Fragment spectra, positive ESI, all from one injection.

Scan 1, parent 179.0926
83.0609 (0.04) (C4H7N2+) / 95.0608 (0.24) (C5H7N2+) / 96.0560 (0.08) (C4H6N3+) / 97.0764 (0.11) (C5H9N2+) / 109.0764 (0.05) (C6H9N2+) / 110.0716 (0.18) (C5H8N3+) / 111.0919 (0.07) (C6H11N2+) / 111.9686 (0.10) /
112.0872 (0.12) (C5H10N3+) / 116.9722 (0.09) / 120.0558 (0.07) (C6H6N3+) / 122.0715 (0.07) (C6H8N3+) / 129.9791 (0.05) / 136.0869 (0.19) (C7H10N3+) / 137.0821 (1.00) (C6H9N4+) / 138.0674 (0.04) (C6H8N3O+) /
138.0861 (0.08) / 138.1023 (0.18) / 139.0978 (0.12) / 161.0821 (0.06) (C8H9N4+) / 162.1023 (0.06) / 179.0927 (0.20) (C8H11N4O+ precursor)
Best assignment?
Ion C8H11N4O+, likely [M+H]+ of C8H10N4O; structure open. (p = 0.83). Eluted at 5.9 min.

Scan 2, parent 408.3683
81.0199 (0.06) / 83.0864 (0.02) / 85.0771 (0.03) / 85.1018 (0.16) (C6H13+) / 89.0602 (1.00) / 90.0643 (0.03) / 94.0275 (0.02) / 107.0717 (0.08) /
133.0859 (0.42) / 134.0907 (0.02) / 151.0986 (0.08) / 156.1402 (0.03) / 177.1119 (0.11) / 195.1226 (0.46) (C8H19O5+) / 196.1291 (0.02) / 250.1818 (0.06) /
257.0446 (0.10) / 391.3413 (0.28) (C22H47O5+) / 392.3520 (0.08)
Best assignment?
Tentatively 2-[2-[2-(2-tetradecoxyethoxy)ethoxy]ethoxy]ethanol, CCCCCCCCCCCCCCOCCOCCOCCOCCO or a related isomer (C22H46O5, [M+NH4]+). Class: Organooxygen compounds. (p = 0.68). Eluted at 5.8 min.
Possible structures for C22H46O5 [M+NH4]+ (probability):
2-[2-[2-(2-tetradecoxyethoxy)ethoxy]ethoxy]ethanol, CCCCCCCCCCCCCCOCCOCCOCCOCCO: 0.68
not listed: 0.32

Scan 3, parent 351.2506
81.0705 (0.18) (C6H9+) / 83.0861 (0.06) (C6H11+) / 85.1026 (0.03) / 89.0602 (0.15) / 93.0712 (0.03) (C7H9+) / 95.0860 (0.19) (C7H11+) / 97.1018 (0.07) (C7H13+) / 107.0870 (0.03) /
109.1016 (0.14) (C8H13+) / 111.1183 (0.03) / 121.1014 (0.04) (C9H13+) / 123.1170 (0.08) (C9H15+) / 133.0862 (0.04) / 135.1171 (0.04) (C10H15+) / 137.1325 (0.04) (C10H17+) / 149.1341 (0.03) /
151.0965 (0.17) (C6H15O4+) / 305.2446 (0.23) (C18H34NaO2+) / 306.2479 (0.06) / 317.2891 (0.03) / 335.2944 (0.24) / 351.2504 (1.00) (C19H36NaO4+ precursor)
What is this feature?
Ion C19H36NaO4+, likely [M+Na]+ of C19H36O4; structure open. (p = 0.85). Eluted at 5.7 min.

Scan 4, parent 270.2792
81.0711 (0.01) (C6H9+) / 83.0868 (0.01) (C6H11+) / 88.0770 (0.01) (C4H10NO+) / 95.0861 (0.02) (C7H11+) / 97.1024 (0.01) (C7H13+) / 102.0917 (0.03) (C5H12NO+) / 109.1016 (0.02) (C8H13+) / 110.0726 (0.01) /
111.0816 (0.01) (C7H11O+) / 116.1086 (0.01) / 147.0822 (0.01) / 158.1539 (0.11) (C9H20NO+) / 159.1593 (0.02) / 169.1031 (0.01) / 187.1140 (0.01) / 188.0955 (0.01) /
197.1351 (0.01) / 215.1463 (0.01) / 228.1541 (0.01) / 229.1227 (0.01) / 253.1994 (0.02) / 270.2791 (1.00) (C17H36NO+ precursor)
Which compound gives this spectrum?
Ion C17H36NO+, likely [M+H]+ of C17H35NO; structure open. (p = 0.88). Eluted at 5.8 min.
Possible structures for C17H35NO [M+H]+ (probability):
N-octylnonanamide, CCCCCCCCNC(=O)CCCCCCCC: 0.27
7-methyl-N-octyloctanamide, CCCCCCCCNC(=O)CCCCCC(C)C: 0.04
not listed: 0.69

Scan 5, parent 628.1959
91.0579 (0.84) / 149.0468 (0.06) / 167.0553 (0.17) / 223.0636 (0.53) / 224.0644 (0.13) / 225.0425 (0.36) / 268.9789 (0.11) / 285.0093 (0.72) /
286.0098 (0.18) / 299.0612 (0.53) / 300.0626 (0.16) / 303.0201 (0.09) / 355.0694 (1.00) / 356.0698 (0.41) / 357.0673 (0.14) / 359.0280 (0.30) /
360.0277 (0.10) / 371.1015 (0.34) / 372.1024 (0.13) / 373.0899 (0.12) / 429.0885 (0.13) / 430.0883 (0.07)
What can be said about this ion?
Reads as siloxane background ion. (p = 0.95). Eluted at 5.9 min.

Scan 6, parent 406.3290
85.0766 (0.03) / 89.0601 (0.02) / 151.0979 (0.03) / 250.1776 (0.02) / 360.3237 (0.84) (C22H43NNaO+) / 361.3269 (0.26) / 362.3323 (0.03) / 406.3292 (1.00) (C23H45NNaO3+ precursor)
Best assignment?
Ion C23H45NNaO3+, likely [M+Na]+ of C23H45NO3; structure open. Another ion of the same compound would help confirm this. (p = 0.73). Eluted at 5.8 min.

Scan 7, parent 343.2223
83.0868 (0.05) (C6H11+) / 89.0608 (0.05) / 90.9777 (0.03) / 95.0869 (0.09) / 97.1022 (0.03) (C7H13+) / 105.0338 (0.30) (C7H5O+) / 106.0378 (0.02) / 109.1020 (0.03) (C8H13+) /
120.9674 (0.03) / 121.1021 (0.03) (C9H13+) / 133.0869 (0.03) / 137.0978 (0.02) / 149.1343 (0.05) / 156.1384 (0.09) (C9H18NO+) / 163.0753 (0.39) (C10H11O2+) / 164.0800 (0.04) /
240.2325 (0.14) (C15H30NO+) / 241.2383 (0.02) / 245.2288 (0.05) / 299.2011 (0.05) / 303.2329 (0.02) / 343.2227 (1.00) (C17H31N2O5+ precursor)
Identity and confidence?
Tentative composition C17H31N2O5+. A better scan would help confirm this. (p = 0.69). Eluted at 5.6 min.

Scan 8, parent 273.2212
81.0712 (0.02) (C6H9+) / 95.0861 (0.04) (C7H11+) / 97.0652 (0.05) (C6H9O+) / 107.0869 (0.02) / 109.1025 (0.03) (C8H13+) / 110.0728 (0.03) / 111.0809 (0.05) (C7H11O+) / 112.0880 (0.02) /
121.1025 (0.02) (C9H13+) / 122.0729 (0.02) (C8H10O+•) / 123.0805 (0.06) (C8H11O+) / 135.0822 (0.03) / 145.1025 (0.02) (C11H13+) / 149.0974 (0.02) (C10H13O+) / 150.1027 (0.07) / 163.1135 (0.02) /
201.1637 (0.07) (C15H21+) / 203.1460 (0.02) / 245.2289 (0.02) / 255.2142 (0.03) / 258.2008 (0.02) / 273.2211 (1.00) (C19H29O+ precursor)
Which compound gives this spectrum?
Ion C19H29O+, likely [M+H]+ of C19H28O; structure open. (p = 0.87). Eluted at 5.9 min.

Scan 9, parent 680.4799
112.0883 (0.03) / 117.0925 (0.03) / 327.0775 (0.10) (C18H16O4P+) / 328.0858 (0.02) / 383.1404 (0.26) (C22H24O4P+) / 384.1431 (0.07) / 439.2030 (0.50) (C26H32O4P+) / 440.2061 (0.16) /
495.1639 (0.03) / 495.2656 (1.00) (C30H40O4P+) / 496.2691 (0.36) / 497.2808 (0.03) / 551.3284 (0.49) (C34H48O4P+) / 552.3318 (0.21) / 553.3450 (0.02) / 607.3909 (0.44) (C38H56O4P+) /
608.3941 (0.21) / 609.3947 (0.04) / 663.4529 (0.26) (C42H64O4P+) / 664.4565 (0.17) / 665.4724 (0.02)
Annotation?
[M+NH4]+ of C42H63O4P, probably Tris(2,4-di-tert-butylphenyl)phosphate, CC(C)(C)c1ccc(OP(=O)(Oc2ccc(C(C)(C)C)cc2C(C)(C)C)Oc2ccc(C(C)(C)C)cc2C(C)(C)C)c(C(C)(C)C)c1. Class: Organic phosphoric acids and derivatives. (p = 0.86). Eluted at 6.1 min.
Possible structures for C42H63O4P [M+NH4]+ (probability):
Tris(2,4-di-tert-butylphenyl)phosphate, CC(C)(C)c1ccc(OP(=O)(Oc2ccc(C(C)(C)C)cc2C(C)(C)C)Oc2ccc(C(C)(C)C)cc2C(C)(C)C)c(C(C)(C)C)c1: 0.86
not listed: 0.14

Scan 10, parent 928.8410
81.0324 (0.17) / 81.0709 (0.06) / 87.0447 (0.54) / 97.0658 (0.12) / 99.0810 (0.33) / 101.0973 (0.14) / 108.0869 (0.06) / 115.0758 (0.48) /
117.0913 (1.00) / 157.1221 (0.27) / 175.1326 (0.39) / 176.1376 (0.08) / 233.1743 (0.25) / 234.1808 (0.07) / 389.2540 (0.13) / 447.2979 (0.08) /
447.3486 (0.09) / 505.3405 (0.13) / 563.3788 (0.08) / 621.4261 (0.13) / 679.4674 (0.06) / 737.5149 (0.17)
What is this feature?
By mass alone: 115.0758 C6H11O2+, 101.0973 C6H13O+, 99.0810 C6H11O+, 97.0658 C6H9O+, 87.0447 C4H7O2+, 81.0709 C6H9+. No formula scored well. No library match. Eluted at 6.1 min.

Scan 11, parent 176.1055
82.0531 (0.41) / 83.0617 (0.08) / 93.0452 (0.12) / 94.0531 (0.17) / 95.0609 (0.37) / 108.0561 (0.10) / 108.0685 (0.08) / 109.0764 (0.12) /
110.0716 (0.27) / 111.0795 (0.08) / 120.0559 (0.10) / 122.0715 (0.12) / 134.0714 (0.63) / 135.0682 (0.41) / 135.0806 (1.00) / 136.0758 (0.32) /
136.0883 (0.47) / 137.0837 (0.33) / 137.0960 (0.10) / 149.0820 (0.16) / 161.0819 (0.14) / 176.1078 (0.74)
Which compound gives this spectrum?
By mass alone: 134.0714 C7H8N3+, 122.0715 C6H8N3+, 120.0559 C6H6N3+, 110.0716 C5H8N3+, 109.0764 C6H9N2+. Commonly read as 110.0716 (histidine immonium), though other structures fit. No formula scored well. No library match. Eluted at 5.7 min.

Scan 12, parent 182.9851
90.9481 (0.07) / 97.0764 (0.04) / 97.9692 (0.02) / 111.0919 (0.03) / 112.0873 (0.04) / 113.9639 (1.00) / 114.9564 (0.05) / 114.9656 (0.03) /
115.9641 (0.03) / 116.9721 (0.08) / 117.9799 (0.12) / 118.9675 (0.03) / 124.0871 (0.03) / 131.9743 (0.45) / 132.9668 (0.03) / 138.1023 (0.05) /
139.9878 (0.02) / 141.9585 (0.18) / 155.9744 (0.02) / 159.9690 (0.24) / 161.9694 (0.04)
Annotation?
Reads as inorganic or metal-containing ion. (p = 0.80). Eluted at 5.9 min.

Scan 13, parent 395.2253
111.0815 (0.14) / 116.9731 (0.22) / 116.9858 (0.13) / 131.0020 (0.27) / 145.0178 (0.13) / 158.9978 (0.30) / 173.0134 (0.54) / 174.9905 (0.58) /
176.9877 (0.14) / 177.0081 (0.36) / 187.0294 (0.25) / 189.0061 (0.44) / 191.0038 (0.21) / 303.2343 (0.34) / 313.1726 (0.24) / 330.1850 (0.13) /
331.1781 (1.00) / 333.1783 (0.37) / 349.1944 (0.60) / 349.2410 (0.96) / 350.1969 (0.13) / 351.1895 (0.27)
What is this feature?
Reads as calcium adduct ion (CaC16H39N2O4S+). (p = 0.64). Eluted at 5.9 min.

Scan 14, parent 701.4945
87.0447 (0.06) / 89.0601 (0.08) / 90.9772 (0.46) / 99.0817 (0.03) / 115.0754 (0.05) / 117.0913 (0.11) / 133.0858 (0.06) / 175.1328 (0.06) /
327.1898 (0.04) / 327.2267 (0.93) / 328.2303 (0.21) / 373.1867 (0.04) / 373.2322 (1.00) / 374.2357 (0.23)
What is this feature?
By mass alone: 89.0601 C4H9O2+, 87.0447 C4H7O2+. No formula scored well. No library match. Eluted at 5.7 min.

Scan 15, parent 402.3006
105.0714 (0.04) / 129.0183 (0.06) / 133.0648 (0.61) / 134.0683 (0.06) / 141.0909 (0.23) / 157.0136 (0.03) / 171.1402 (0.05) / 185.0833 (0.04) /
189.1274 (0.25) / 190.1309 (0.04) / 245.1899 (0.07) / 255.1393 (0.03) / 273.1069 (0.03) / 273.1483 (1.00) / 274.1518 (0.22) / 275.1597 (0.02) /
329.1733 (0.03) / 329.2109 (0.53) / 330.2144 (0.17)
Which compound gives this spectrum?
Ranked ion formulas (unconfirmed): C25H40NO3+ (59% of fragment height). If right, neutral C25H39NO3, [M+H]+. Under C25H40NO3+: assigned ions: 329.2109 C21H29O3+, 273.1483 C17H21O3+, 245.1899 C17H25O+, 189.1274 C13H17O+, 141.0909 C8H13O2+, 133.0648 C9H9O+. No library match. Eluted at 5.7 min.

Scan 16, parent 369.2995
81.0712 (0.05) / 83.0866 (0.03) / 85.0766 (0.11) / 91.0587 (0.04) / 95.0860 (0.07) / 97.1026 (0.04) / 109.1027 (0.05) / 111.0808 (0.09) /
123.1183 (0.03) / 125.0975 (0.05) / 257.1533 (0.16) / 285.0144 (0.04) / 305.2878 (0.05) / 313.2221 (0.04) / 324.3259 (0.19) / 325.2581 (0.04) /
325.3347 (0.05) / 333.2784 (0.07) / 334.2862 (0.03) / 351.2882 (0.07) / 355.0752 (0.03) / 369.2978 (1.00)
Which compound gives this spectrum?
Losses from the precursor: 2 H2O to 333.2784. By mass alone: 95.0860 C7H11+, 85.0766 C4H9N2+, 83.0866 C6H11+. No formula scored well. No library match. Eluted at 5.8 min.

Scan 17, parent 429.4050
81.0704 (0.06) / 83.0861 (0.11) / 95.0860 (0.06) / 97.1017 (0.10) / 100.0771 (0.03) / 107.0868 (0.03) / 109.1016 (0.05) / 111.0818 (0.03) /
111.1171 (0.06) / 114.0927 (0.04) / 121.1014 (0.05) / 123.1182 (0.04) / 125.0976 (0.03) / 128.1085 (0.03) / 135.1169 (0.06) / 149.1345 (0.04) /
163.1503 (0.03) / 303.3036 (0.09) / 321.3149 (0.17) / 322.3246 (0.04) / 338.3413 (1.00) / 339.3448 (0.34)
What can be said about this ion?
Losses from the precursor: C3H9NO2 to 338.3413. By mass alone: 135.1169 C10H15+, 111.1171 C8H15+, 97.1017 C7H13+, 95.0860 C7H11+, 83.0861 C6H11+, 81.0704 C6H9+. No formula scored well. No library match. Eluted at 5.9 min.

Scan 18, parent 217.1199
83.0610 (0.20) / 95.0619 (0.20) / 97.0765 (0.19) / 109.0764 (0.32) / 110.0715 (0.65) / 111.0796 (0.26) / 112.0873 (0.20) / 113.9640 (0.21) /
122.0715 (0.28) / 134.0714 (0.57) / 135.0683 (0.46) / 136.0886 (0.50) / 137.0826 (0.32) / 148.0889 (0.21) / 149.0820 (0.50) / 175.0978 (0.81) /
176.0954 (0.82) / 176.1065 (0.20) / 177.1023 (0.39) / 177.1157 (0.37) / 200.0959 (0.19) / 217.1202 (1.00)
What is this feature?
Tentative composition C10H13N6+. A better scan would help confirm this. Eluted at 5.9 min.

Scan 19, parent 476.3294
235.0517 (0.31) (C12H12O3P+) / 236.0587 (0.03) / 291.1143 (0.58) (C16H20O3P+) / 292.1169 (0.09) / 347.1166 (0.03) / 347.1769 (1.00) (C20H28O3P+) / 348.1807 (0.27) / 403.2395 (0.42) (C24H36O3P+) /
404.2427 (0.16) / 459.3029 (0.21) (C28H44O3P+) / 460.3052 (0.09)
Best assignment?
Tentatively bis(2,4-ditert-butylphenyl) hydrogen phosphite, CC(C)(C)c1ccc(OP(O)Oc2ccc(C(C)(C)C)cc2C(C)(C)C)c(C(C)(C)C)c1 (C28H43O3P, [M+NH4]+). Class: Benzene and substituted derivatives. (p = 0.59). Eluted at 6.1 min.
Possible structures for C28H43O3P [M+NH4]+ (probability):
bis(2,4-ditert-butylphenyl) hydrogen phosphite, CC(C)(C)c1ccc(OP(O)Oc2ccc(C(C)(C)C)cc2C(C)(C)C)c(C(C)(C)C)c1: 0.59
not listed: 0.41

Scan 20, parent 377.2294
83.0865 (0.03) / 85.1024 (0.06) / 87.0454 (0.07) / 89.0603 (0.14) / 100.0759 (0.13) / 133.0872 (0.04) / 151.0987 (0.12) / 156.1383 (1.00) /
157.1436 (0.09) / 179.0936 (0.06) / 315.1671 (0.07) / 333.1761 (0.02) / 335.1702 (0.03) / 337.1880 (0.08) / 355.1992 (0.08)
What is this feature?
Tentative composition C20H34NaO5+. Another ion of the same compound would help confirm this. Much of the strong signal is not assigned to this ion. Eluted at 5.8 min.

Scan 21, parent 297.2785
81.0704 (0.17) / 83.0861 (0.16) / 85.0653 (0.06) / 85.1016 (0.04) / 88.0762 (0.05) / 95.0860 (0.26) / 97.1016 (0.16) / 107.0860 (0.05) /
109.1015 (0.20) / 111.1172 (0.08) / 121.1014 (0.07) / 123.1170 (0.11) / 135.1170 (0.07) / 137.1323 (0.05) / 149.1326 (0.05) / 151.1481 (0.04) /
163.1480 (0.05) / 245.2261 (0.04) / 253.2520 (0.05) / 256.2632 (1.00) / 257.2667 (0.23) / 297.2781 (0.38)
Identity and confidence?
Ion C19H37O2+, likely [M+H]+ of C19H36O2; structure open. Eluted at 5.7 min.

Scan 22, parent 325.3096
81.0704 (0.47) (C6H9+) / 83.0861 (0.36) (C6H11+) / 85.0661 (0.21) (C5H9O+) / 85.1021 (0.11) (C6H13+) / 88.0768 (0.08) / 89.0611 (0.07) / 93.0710 (0.07) (C7H9+) / 95.0861 (0.56) (C7H11+) /
97.1016 (0.35) (C7H13+) / 107.0868 (0.10) (C8H11+) / 109.1016 (0.45) (C8H13+) / 110.0723 (0.06) / 111.1178 (0.11) (C8H15+) / 121.1022 (0.09) (C9H13+) / 123.1171 (0.36) (C9H15+) / 135.1182 (0.17) (C10H15+) /
149.1339 (0.07) (C11H17+) / 163.1499 (0.07) / 261.0457 (0.19) / 261.8978 (0.08) / 284.2996 (0.17) / 325.3093 (1.00) (C21H41O2+ precursor)
Annotation?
Ion C21H41O2+, likely [M+H]+ of C21H40O2; structure open. (p = 0.74). Eluted at 5.9 min.

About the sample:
Listed for the study as a whole: Homo sapiens, environmental samples
Acquired on: Orbitrap (Q-Exactive)
Study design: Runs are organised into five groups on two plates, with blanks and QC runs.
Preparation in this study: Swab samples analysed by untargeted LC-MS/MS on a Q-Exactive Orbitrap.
This injection: material: swab
